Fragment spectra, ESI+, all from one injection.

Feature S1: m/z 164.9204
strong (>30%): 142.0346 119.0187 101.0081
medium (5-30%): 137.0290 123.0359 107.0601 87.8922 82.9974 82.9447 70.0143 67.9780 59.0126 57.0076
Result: Unknown. Observed at 403 s.

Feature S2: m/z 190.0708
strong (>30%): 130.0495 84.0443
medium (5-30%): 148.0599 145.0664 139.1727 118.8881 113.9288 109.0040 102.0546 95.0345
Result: [M+H]+ of C7H11NO5; probably N-acetyl-dl-glutamic acid, CC(=O)NC(CCC(=O)O)C(=O)O or a near isomer. Observed at 398 s.
Candidates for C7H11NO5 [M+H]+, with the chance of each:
  N-acetyl-dl-glutamic acid, CC(=O)NC(CCC(=O)O)C(=O)O (0.43)
  not listed (0.57)
Peaks:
  148.0599 C5H10NO4+ loss of C2H2O
  130.0495 C5H8NO3+ loss of C2H4O2
  102.0546 C4H8NO2+ loss of C3H4O3
  95.0345 C2H7O4+ loss of C5H5NO
  84.0443 C4H6NO+

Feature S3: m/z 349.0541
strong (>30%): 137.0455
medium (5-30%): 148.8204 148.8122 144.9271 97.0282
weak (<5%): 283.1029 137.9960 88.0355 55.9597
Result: Small ions: 137.0455 C5H5N4O+, 97.0282 C5H5O2+. Ranked ion formulas (unconfirmed): C10H14N4O8P+, score 0.15. Observed at 418 s.

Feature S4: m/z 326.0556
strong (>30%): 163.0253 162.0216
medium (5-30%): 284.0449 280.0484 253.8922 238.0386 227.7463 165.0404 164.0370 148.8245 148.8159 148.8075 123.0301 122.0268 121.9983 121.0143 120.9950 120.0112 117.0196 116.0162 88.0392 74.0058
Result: Likely N,N'-Diacetyl-L-cystine, CC(=O)NC(CSSCC(NC(C)=O)C(=O)O)C(=O)O (C10H16N2O6S2, [M+H]+). What was isolated is the M+1 isotope of that ion. Observed at 355 s.

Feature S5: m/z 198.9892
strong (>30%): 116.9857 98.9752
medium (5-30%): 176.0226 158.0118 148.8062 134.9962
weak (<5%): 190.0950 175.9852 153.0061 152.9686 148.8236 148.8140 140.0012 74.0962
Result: Probably not a sample metabolite as such: calcium adduct ion, CaC4H8O5Na+. Observed at 818 s.

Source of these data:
Instrument: Thermo Fusion
Material: metabolite standards
Run type: standard
Method: positive ion mode
Dataset: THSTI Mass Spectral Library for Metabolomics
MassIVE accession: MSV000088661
